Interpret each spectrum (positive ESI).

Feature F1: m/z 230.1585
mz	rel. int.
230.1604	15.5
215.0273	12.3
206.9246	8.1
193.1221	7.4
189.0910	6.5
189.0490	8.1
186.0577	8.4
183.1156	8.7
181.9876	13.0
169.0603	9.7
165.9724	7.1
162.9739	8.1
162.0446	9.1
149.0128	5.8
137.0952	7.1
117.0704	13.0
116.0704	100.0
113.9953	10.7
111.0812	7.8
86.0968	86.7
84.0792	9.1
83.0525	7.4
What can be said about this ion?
Likely formula C11H20N2O3 ([M+H]+, ion C11H21N2O3+). The selected precursor is its M+1 isotope peak. Estimated probability 0.85. RT = 64 s

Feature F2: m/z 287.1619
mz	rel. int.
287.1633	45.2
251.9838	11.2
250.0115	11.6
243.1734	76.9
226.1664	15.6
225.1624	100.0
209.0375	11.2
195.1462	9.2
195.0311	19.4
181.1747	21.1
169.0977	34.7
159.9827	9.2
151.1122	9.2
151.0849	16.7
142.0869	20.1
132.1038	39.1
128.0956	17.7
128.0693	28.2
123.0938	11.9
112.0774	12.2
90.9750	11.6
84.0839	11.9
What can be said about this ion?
Neutral losses: CO2 to 243.1734, C8H13NO5 to 84.0839. RT = 145 s

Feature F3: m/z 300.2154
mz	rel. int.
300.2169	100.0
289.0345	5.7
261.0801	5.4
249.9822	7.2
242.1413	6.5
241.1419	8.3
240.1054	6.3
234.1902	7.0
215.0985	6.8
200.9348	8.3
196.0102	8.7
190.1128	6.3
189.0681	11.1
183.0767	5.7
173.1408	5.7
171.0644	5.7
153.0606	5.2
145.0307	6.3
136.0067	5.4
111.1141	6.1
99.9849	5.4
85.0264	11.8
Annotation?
Ion formula probably C16H30NO4+. This scan alone may not settle the call. RT = 207 s

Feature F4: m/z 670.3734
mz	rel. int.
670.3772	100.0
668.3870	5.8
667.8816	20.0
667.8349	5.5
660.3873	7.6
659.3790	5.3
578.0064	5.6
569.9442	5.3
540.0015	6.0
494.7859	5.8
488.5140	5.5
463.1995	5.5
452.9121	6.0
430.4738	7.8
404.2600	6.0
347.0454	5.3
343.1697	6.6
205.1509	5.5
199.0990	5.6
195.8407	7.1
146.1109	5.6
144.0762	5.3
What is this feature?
Small ions: 144.0762 C5H10N3O2+. RT = 213 s

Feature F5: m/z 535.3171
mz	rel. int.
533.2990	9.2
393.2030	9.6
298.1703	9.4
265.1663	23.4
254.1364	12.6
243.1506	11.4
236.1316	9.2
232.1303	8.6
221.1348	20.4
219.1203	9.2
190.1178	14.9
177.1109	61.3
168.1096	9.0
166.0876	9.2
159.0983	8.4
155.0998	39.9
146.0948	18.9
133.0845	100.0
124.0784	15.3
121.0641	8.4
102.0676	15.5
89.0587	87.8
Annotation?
Small ions: 166.0876 C9H12NO2+, 89.0587 C4H9O2+. RT = 224 s

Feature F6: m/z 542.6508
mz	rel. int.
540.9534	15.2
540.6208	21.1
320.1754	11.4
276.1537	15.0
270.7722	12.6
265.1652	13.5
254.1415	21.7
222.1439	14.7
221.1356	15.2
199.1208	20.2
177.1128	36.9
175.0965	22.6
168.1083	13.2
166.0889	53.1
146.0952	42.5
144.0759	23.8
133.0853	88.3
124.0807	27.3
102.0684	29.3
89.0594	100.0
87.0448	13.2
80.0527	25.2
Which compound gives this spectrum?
Small ions: 144.0759 C5H10N3O2+, 89.0594 C4H9O2+, 87.0448 C4H7O2+. RT = 225 s

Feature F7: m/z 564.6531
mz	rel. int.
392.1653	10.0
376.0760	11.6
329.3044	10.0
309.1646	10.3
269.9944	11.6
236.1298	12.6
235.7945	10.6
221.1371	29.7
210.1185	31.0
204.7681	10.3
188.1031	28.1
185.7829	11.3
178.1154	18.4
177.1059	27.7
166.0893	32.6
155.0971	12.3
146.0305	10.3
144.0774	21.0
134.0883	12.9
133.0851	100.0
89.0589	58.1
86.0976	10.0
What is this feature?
Small ions: 89.0589 C4H9O2+, 86.0976 C5H12N+. RT = 226 s

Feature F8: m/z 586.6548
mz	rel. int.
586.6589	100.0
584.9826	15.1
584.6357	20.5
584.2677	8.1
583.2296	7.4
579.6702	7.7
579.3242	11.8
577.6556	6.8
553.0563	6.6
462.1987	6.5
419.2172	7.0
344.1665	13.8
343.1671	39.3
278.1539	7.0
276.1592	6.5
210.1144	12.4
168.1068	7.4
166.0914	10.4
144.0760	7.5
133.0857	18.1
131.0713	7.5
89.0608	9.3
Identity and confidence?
Small ions: 144.0760 C5H10N3O2+, 89.0608 C4H9O2+. RT = 227 s

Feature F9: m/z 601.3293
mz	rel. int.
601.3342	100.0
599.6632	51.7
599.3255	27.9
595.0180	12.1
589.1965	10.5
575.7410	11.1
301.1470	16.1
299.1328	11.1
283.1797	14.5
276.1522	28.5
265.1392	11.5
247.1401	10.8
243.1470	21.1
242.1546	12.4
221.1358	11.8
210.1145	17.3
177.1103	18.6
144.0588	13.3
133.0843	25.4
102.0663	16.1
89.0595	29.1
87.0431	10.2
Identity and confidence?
Small ions: 89.0595 C4H9O2+, 87.0431 C4H7O2+. RT = 229 s

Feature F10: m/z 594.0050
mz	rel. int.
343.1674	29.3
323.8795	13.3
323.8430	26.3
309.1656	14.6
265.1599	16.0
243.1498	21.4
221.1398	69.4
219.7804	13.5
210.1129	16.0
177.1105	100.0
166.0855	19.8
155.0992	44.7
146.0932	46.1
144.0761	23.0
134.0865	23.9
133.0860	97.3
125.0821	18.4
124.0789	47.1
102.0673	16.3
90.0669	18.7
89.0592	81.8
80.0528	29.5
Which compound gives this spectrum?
Small ions: 144.0761 C5H10N3O2+, 89.0592 C4H9O2+. RT = 229 s

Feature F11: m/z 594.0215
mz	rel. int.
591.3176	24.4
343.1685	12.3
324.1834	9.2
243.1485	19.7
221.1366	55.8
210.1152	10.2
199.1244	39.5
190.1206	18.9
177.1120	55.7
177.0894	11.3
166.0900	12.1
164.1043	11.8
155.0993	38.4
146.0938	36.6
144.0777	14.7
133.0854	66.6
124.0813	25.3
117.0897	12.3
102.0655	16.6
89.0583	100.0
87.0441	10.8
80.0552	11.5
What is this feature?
Small ions: 102.0655 C3H8N3O+, 87.0441 C4H7O2+. RT = 229 s

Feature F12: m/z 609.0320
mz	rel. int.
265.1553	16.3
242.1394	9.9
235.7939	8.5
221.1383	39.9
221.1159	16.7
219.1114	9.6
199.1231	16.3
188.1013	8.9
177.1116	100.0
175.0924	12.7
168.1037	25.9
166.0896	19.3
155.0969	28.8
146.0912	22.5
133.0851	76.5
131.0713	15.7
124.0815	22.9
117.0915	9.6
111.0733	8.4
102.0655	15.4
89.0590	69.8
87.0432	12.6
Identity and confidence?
Small ions: 146.0912 C5H12N3O2+, 102.0655 C3H8N3O+, 89.0590 C4H9O2+, 87.0432 C4H7O2+. RT = 230 s

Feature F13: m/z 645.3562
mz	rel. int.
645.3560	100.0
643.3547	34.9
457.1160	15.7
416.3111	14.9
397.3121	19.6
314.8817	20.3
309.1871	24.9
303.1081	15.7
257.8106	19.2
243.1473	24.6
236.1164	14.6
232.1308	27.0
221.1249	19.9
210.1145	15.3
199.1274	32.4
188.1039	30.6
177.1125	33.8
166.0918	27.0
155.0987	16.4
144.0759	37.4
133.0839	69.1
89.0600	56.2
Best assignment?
Small ions: 144.0759 C5H10N3O2+, 89.0600 C4H9O2+. RT = 232 s

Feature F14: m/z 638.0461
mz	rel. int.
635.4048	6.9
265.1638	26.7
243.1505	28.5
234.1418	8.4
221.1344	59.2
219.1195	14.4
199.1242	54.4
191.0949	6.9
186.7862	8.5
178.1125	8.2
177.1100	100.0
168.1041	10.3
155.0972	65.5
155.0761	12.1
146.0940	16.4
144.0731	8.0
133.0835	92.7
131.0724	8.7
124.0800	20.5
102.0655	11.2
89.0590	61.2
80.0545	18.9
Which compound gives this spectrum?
Small ions: 102.0655 C3H8N3O+, 89.0590 C4H9O2+. RT = 233 s

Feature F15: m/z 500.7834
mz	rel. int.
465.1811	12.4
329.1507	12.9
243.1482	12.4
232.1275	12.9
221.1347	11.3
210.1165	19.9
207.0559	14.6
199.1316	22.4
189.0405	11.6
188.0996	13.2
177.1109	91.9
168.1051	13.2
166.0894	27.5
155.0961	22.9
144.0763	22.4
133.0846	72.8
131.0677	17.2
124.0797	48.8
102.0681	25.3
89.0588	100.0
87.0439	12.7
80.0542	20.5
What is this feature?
Small ions: 89.0588 C4H9O2+, 87.0439 C4H7O2+. RT = 234 s

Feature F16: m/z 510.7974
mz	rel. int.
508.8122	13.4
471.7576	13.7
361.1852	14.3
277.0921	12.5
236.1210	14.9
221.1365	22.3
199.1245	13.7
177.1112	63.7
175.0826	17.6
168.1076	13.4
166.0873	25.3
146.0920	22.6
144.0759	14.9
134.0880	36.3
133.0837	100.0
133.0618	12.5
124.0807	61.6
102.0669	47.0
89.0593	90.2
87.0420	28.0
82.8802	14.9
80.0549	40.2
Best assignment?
Small ions: 144.0759 C5H10N3O2+, 89.0593 C4H9O2+. RT = 235 s

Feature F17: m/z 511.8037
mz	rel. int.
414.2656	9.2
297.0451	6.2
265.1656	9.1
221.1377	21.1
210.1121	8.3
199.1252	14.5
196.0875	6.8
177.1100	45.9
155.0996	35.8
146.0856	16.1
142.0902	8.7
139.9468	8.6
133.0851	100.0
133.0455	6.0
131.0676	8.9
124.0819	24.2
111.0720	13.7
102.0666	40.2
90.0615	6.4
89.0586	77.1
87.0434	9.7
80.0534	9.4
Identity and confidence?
Small ions: 89.0586 C4H9O2+, 87.0434 C4H7O2+. RT = 236 s

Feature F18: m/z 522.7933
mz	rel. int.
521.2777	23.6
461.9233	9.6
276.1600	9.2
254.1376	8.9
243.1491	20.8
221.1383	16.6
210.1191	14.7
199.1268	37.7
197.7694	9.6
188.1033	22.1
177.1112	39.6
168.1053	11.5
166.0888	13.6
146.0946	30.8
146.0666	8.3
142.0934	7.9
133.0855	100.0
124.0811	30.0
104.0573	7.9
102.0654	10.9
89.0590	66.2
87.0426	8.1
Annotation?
Small ions: 102.0654 C3H8N3O+, 89.0590 C4H9O2+. RT = 236 s

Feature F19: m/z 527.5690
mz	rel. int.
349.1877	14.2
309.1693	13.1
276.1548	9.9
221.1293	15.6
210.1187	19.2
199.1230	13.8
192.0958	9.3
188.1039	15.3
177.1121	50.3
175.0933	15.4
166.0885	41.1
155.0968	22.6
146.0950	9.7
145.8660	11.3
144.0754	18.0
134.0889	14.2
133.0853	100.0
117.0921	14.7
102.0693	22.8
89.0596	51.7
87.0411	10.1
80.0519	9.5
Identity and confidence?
Small ions: 117.0921 C6H13O2+, 89.0596 C4H9O2+. RT = 236 s

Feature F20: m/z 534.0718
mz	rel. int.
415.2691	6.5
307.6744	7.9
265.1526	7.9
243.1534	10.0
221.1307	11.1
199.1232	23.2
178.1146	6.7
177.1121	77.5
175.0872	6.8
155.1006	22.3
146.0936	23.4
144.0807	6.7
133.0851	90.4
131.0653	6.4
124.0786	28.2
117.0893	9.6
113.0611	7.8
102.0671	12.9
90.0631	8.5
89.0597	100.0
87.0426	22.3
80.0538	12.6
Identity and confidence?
Small ions: 144.0807 C10H10N+, 89.0597 C4H9O2+. RT = 237 s

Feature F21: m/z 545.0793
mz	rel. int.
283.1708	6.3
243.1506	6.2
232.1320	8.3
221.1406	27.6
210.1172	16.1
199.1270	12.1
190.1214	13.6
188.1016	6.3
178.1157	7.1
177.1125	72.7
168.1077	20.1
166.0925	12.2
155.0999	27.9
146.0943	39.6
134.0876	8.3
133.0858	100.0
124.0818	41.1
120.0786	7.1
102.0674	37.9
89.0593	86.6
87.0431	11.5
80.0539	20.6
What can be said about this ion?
Small ions: 89.0593 C4H9O2+, 87.0431 C4H7O2+. RT = 238 s

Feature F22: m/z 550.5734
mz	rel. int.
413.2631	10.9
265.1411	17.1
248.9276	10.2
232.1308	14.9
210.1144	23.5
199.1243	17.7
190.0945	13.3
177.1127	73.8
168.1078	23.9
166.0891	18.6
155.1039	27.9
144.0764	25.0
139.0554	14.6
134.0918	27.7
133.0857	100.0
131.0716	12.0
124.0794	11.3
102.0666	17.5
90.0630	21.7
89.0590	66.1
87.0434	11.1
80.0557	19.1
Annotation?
Small ions: 89.0590 C4H9O2+, 87.0434 C4H7O2+. RT = 238 s

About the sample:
Sample origin: Homo sapiens
MS platform: impact
Run details: time: day 2; extract: ethanol-water (9:1); clinical group: healthy; method: C18 reverse phase, ESI positive, Maxis Impact HD; material: feces
Study: Malawi Legume Study
